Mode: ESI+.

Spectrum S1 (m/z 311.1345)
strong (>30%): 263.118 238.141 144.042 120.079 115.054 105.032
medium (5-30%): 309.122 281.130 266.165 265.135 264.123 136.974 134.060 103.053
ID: Formula: undetermined. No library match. Observed at 382 s.

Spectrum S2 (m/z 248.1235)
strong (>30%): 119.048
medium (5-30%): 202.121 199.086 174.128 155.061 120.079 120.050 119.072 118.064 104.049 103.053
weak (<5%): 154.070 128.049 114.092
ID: Ranked ion formulas (unconfirmed): C9H18N3O5+ 0.13. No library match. Observed at 448 s.

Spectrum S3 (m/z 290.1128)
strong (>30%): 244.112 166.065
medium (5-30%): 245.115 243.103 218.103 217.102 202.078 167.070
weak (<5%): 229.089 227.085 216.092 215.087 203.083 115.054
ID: Probably not a sample metabolite as such: calcium adduct ion, CaC15H22O3+. Observed at 464 s.

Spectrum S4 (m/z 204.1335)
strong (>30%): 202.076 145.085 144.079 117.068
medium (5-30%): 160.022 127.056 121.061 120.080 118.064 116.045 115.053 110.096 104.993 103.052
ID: By mass alone: 110.096 C7H12N+. Formula: undetermined. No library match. Observed at 456 s.

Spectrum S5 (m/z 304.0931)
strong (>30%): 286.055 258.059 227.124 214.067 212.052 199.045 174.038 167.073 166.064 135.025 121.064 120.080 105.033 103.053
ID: Ranked ion formulas (unconfirmed): C14H14N3O5+ 0.10. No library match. Observed at 415 s.

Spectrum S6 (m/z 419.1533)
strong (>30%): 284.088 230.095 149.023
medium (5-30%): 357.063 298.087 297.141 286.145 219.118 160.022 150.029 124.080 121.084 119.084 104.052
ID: By mass alone: 121.084 C5H13O3+. Formula: undetermined. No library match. Observed at 466 s.

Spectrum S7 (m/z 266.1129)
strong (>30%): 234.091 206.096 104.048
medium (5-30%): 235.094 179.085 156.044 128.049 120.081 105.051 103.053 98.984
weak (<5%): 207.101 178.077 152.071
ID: Ranked ion formulas (unconfirmed): C17H16NO2+ 0.19. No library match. Observed at 608 s.

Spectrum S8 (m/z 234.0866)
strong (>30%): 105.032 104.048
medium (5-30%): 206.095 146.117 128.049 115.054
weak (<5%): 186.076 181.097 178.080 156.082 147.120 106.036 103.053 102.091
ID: Ion formula probably C14H13NNaO+. Another ion of the same compound would help confirm this. Observed at 438 s.
Peak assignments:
- 105.032 C7H5O+
- 115.054 C9H7+
- 128.049 C9H6N+
- 206.095 C13H13NNa+ loss of CO

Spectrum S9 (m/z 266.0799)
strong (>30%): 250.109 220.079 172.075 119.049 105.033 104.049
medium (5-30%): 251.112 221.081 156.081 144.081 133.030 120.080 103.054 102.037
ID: Ranked ion formulas (unconfirmed): C16H12NO3+ 0.67; C13H16NO3S+ 0.14. The first would be C16H11NO3 as [M+H]+. If C16H12NO3+: peaks explained: 119.049 C8H7O+, 105.033 C7H5O+, 104.049 C7H6N+, 103.054 C8H7+. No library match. Observed at 406 s.

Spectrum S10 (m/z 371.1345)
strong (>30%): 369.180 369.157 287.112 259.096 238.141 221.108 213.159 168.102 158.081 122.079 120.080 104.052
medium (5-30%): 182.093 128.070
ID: By mass alone: 122.079 C4H12NO3+. Formula: undetermined. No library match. Observed at 403 s.

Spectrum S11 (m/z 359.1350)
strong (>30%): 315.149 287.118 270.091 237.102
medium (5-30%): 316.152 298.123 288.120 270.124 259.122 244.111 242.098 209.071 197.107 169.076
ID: Ranked ion formulas (unconfirmed): C19H20FN2O4+ 0.46; C22H19N2O3+ 0.29. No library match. Observed at 504 s.

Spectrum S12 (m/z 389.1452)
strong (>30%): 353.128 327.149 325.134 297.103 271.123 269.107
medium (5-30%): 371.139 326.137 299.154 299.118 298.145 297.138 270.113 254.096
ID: Probably not a sample metabolite as such: iron adduct ion, FeC16H31NO6+. Observed at 399 s.

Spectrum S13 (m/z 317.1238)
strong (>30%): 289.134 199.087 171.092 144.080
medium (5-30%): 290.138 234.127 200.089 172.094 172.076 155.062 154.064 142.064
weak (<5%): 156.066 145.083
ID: Ranked ion formulas (unconfirmed): C12H21N4O4S+ 0.09. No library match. Observed at 581 s.

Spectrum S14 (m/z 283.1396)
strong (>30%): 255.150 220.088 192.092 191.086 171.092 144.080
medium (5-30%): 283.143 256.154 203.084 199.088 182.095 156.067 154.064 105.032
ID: Ion formula probably C17H19N2O2+. Observed at 590 s.
Peak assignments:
- 105.032 C7H5O+
- 154.064 C11H8N+
- 171.092 C11H11N2+
- 182.095 C13H12N+
- 191.086 C15H11+ loss of C2H8N2O2
- 203.084 C16H11+ loss of CH8N2O2
- 255.150 C16H19N2O+ loss of CO
- 283.143 C17H19N2O2+ (precursor)

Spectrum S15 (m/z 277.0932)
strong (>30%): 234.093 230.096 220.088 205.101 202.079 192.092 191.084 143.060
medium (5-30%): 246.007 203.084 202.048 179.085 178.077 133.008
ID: Formula: undetermined. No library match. Observed at 557 s.

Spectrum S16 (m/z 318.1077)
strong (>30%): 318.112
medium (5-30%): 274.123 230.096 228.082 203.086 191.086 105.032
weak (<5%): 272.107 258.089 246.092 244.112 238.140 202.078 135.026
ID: Losses from the precursor: C2H4O2 to 258.089, HPO3 to 238.140. Formula: undetermined. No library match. Observed at 368 s.

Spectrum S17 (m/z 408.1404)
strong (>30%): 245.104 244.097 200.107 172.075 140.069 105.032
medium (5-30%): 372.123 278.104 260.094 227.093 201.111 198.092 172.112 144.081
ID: C23H22NO6+; most likely C23H21NO6 as [M+H]+. No structure assigned. Observed at 466 s.
Peak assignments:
- 105.032 C7H5O+
- 140.069 C7H10NO2+
- 172.075 C11H10NO+
- 172.112 C12H14N+
- 198.092 C13H12NO+
- 200.107 C13H14NO+
- 244.097 C14H14NO3+
- 278.104 C14H16NO5+
- 372.123 C23H18NO4+ loss of 2 H2O

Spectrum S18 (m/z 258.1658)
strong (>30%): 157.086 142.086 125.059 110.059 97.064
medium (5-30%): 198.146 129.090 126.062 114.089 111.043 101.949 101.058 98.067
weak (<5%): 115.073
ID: Ion formula probably C13H24NO4+. Observed at 504 s.
Peak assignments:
- 97.064 C6H9O+
- 101.058 C5H9O2+
- 110.059 C6H8NO+
- 111.043 C6H7O2+
- 114.089 C6H12NO+
- 115.073 C6H11O2+
- 125.059 C7H9O2+
- 129.090 C7H13O2+
- 142.086 C7H12NO2+
- 157.086 C8H13O3+
- 198.146 C11H20NO2+ loss of C2H4O2

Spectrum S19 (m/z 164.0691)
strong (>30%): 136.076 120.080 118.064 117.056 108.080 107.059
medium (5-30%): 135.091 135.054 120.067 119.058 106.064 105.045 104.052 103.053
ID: C9H10NO2+; most likely C9H9NO2 as [M+H]+. No structure assigned. Observed at 374 s.
Peak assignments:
- 103.053 C8H7+ loss of CH3NO2
- 106.064 C7H8N+ loss of C2H2O2
- 108.080 C7H10N+ loss of C2O2
- 118.064 C8H8N+ loss of CH2O2
- 136.076 C8H10NO+ loss of CO
Possible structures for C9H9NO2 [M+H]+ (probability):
- 4-phenyl-1,3-oxazolidin-2-one, O=C1NC(c2ccccc2)CO1 0.25
- none of these 0.75

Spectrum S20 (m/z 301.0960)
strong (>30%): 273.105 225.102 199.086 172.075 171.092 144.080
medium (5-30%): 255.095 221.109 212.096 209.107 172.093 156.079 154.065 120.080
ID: Ranked ion formulas (unconfirmed): C16H14FN2O3+ 0.67; C16H17N2O2S+ 0.11. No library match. Observed at 536 s.

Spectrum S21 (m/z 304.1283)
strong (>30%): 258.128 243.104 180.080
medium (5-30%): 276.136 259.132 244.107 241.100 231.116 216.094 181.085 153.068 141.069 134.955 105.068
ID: Probably not a sample metabolite as such: calcium adduct ion, CaC14H25O3Na+. Observed at 486 s.

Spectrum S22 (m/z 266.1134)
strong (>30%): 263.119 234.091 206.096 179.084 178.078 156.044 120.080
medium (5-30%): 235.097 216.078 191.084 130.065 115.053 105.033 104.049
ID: Ion formula probably C15H17NNaO2+. Another ion of the same compound would help confirm this. Observed at 506 s.
Peak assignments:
- 104.049 C7H6N+
- 105.033 C7H5O+
- 130.065 C9H8N+
- 156.044 C10H6NO+
- 179.084 C14H11+ loss of CH6NNaO2
- 206.096 C15H12N+ loss of H5NaO2

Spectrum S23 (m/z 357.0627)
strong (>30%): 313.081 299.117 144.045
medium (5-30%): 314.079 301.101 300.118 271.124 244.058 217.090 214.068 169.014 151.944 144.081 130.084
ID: Ion formula probably C19H14N2NaO2S+. Another ion of the same compound would help confirm this. Much of the strong signal is not assigned to this ion. Observed at 513 s.

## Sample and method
Organism: Photorhabdus or Xenorhabdus
Instrument: impact
Preparation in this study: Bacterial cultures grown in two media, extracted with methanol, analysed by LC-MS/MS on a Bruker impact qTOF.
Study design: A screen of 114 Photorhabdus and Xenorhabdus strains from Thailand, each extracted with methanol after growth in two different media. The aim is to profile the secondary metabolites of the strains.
Run details: method: Bruker impact qTOF LC-MS/MS; extract: methanol; material: bacterial culture extract
Study: PhotoXeno Thai screen
